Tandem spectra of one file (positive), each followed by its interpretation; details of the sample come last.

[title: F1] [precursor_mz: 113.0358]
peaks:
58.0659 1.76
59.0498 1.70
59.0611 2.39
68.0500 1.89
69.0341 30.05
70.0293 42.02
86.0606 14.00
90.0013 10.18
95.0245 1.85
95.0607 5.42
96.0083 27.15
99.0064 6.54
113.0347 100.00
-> [M+H]+ of C4H4N2O2; best candidate, uncertain: Uracil, O=c1cc[nH]c(=O)[nH]1. Class: Diazines. RT 8.2 min.
Peaks:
- 70.0293 = C3H4NO+ loss of HNCO
- 95.0245 = C4H3N2O+ loss of H2O
- 96.0083 = C4H2NO2+ loss of NH3
- 113.0347 = C4H5N2O2+ precursor
Structure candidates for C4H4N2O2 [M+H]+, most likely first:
- 0.68 Uracil, O=c1cc[nH]c(=O)[nH]1
- 0.32 not listed

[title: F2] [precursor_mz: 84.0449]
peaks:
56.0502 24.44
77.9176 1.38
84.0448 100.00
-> Likely formula C4H5NO ([M+H]+, ion C4H6NO+). RT 8.2 min.
Peaks:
- 56.0502 = C3H6N+ loss of CO
- 84.0448 = C4H6NO+ precursor

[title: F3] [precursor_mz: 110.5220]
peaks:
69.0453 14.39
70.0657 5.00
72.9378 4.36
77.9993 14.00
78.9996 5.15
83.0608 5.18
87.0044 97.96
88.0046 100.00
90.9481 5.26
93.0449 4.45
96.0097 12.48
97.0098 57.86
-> No annotation. RT 8.1 min.

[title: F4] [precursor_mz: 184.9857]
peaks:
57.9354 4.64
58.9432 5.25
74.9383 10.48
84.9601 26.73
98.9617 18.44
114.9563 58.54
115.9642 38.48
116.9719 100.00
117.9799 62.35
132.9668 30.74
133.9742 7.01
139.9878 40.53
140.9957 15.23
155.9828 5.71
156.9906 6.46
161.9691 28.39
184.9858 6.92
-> Reads as inorganic or metal-containing ion. RT 8.3 min.

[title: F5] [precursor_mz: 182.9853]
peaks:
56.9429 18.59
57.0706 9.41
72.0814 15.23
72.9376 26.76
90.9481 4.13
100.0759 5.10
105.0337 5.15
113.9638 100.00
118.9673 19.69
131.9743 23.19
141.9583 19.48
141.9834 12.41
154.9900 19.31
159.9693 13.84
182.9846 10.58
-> Reads as inorganic or metal-containing ion. RT 8.4 min.

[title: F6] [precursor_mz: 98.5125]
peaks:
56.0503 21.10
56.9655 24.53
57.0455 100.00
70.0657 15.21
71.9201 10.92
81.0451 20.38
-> No confident match or formula. RT 8.4 min.

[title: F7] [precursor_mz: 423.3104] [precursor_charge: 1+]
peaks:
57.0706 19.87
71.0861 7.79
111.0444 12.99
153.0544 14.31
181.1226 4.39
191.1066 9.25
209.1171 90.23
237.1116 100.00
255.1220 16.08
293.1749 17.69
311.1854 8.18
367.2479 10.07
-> Likely formula C25H42O5 ([M+H]+, ion C25H43O5+). RT 8.4 min.
Peaks:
- 57.0706 = C4H9+
- 71.0861 = C5H11+
- 111.0444 = C6H7O2+
- 153.0544 = C8H9O3+
- 181.1226 = C11H17O2+
- 191.1066 = C12H15O2+
- 209.1171 = C12H17O3+
- 237.1116 = C13H17O4+
- 255.1220 = C13H19O5+
- 293.1749 = C17H25O4+
- 311.1854 = C17H27O5+
- 367.2479 = C21H35O5+ loss of C4H8

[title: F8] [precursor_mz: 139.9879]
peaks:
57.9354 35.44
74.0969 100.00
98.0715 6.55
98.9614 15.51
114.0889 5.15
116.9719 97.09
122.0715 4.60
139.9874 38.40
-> Reads as inorganic or metal-containing ion. A better scan would help confirm this. RT 8.1 min.

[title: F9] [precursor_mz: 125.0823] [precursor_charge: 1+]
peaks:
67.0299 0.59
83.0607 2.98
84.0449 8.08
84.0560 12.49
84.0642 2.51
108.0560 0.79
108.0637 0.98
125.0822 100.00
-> By mass alone: 84.0449 C4H6NO+, 83.0607 C4H7N2+. Often a marker: 84.0449 (glutamate or glutamine fragment); isomers are possible. RT 8.4 min.

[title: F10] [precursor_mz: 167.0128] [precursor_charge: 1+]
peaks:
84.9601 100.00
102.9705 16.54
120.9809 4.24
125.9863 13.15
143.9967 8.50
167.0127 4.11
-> Reads as calcium adduct ion (CaC5H7N2O2+). RT 8.3 min.

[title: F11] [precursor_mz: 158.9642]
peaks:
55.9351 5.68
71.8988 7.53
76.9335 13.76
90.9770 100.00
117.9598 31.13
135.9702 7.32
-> Reads as inorganic or metal-containing ion. RT 8.2 min.

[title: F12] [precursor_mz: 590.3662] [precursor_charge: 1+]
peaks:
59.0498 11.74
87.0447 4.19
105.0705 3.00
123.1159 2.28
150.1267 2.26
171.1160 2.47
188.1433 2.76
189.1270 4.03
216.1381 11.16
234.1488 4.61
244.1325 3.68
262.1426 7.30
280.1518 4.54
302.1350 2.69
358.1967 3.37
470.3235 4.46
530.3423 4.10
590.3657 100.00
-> Tentative formulas, best first: C31H53NNaO8+ 0.33. By mass alone: 105.0705 C8H9+, 87.0447 C4H7O2+, 59.0498 C3H7O+. RT 8.2 min.

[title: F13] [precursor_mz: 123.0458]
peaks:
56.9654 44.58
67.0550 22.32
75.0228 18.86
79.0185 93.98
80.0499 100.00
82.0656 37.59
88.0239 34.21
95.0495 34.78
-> By mass alone: 79.0185 C5H3O+, 67.0550 C5H7+. RT 8.2 min.

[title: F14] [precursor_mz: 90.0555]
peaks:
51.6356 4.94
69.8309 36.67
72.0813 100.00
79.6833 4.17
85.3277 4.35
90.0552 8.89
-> Best ion formula, uncertain: C3H8NO2+. A better scan would help confirm this. Much of the strong signal is not assigned to this ion. RT 8.3 min.

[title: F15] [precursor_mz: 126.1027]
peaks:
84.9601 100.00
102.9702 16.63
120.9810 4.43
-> Best ion formula, uncertain: C6H12N3+. Another ion of the same compound would help confirm this. Much of the strong signal is not assigned to this ion. RT 8.3 min.

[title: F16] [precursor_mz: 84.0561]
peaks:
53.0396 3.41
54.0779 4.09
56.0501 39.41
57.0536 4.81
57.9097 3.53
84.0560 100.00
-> The ion is C3H6N3+. Possibly formed in the source. RT 8.3 min.

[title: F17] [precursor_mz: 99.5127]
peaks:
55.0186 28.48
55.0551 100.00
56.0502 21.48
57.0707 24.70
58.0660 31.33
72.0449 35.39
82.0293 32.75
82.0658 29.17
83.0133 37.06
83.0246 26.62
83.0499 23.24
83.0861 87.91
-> Unknown. RT 8.2 min.

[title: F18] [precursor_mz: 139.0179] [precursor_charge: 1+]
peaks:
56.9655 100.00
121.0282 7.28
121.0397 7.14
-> Reads as calcium adduct ion (CaC4H7N2O+). A better scan would help confirm this. RT 8.1 min.

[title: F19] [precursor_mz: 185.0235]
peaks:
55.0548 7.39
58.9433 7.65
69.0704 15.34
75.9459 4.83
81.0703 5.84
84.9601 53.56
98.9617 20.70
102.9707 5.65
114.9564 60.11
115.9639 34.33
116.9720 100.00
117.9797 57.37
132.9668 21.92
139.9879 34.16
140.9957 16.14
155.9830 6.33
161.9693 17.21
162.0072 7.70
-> Reads as inorganic or metal-containing ion. RT 8.1 min.

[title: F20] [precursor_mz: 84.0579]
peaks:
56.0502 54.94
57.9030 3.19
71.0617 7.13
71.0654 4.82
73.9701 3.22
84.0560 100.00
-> By mass alone: 56.0502 C3H6N+. RT 8.1 min.

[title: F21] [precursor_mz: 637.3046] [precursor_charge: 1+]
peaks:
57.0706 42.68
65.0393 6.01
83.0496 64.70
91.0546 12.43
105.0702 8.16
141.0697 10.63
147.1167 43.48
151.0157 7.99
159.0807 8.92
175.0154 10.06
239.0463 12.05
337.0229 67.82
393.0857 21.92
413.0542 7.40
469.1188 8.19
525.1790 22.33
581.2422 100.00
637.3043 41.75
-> Best ion formula, uncertain: C33H51O8P2+. RT 8.2 min.
Peaks:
- 57.0706 = C4H9+
- 65.0393 = C5H5+
- 83.0496 = C5H7O+
- 91.0546 = C7H7+
- 105.0702 = C8H9+
- 141.0697 = C11H9+
- 147.1167 = C11H15+
- 151.0157 = C4H8O4P+
- 159.0807 = C11H11O+
- 175.0154 = C6H8O4P+
- 393.0857 = C15H23O8P2+
- 413.0542 = C17H19O8P2+
- 469.1188 = C21H27O8P2+
- 525.1790 = C25H35O8P2+
- 581.2422 = C29H43O8P2+ loss of C4H8
- 637.3043 = C33H51O8P2+ precursor
Structure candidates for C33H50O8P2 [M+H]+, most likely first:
- 0.49 CC(C)(C)c1ccc(OP2(=O)OCC3(CO2)COP(=O)(Oc2ccc(C(C)(C)C)cc2C(C)(C)C)OC3)c(C(C)(C)C)c1
- 0.51 not listed

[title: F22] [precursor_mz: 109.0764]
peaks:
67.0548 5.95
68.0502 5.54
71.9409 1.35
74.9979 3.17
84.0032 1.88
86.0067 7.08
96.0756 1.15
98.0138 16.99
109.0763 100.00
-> The ion is C6H9N2+. RT 8.4 min.

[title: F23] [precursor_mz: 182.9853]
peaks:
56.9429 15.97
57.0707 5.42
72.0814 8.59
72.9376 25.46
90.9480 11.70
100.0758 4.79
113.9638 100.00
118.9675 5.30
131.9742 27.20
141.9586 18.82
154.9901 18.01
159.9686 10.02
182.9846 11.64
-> Reads as inorganic or metal-containing ion. RT 8.1 min.

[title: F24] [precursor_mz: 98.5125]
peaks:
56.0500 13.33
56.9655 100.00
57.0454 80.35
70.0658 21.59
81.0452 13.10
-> No confident match or formula. RT 8.1 min.

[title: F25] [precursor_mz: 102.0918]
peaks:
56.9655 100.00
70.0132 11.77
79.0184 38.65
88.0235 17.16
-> Best ion formula, uncertain: C5H12NO+. Another ion of the same compound would help confirm this. Much of the strong signal is not assigned to this ion. RT 8.2 min.

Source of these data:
MS platform: Q Exactive Plus
State: MO
Extract: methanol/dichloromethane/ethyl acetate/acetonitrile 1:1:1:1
Material: backyard soil
Setting: city: Blue Springs
Method: C18 reverse phase, positive mode, Q Exactive Plus
Study: Universtiy of Oklahoma USA soils 2019
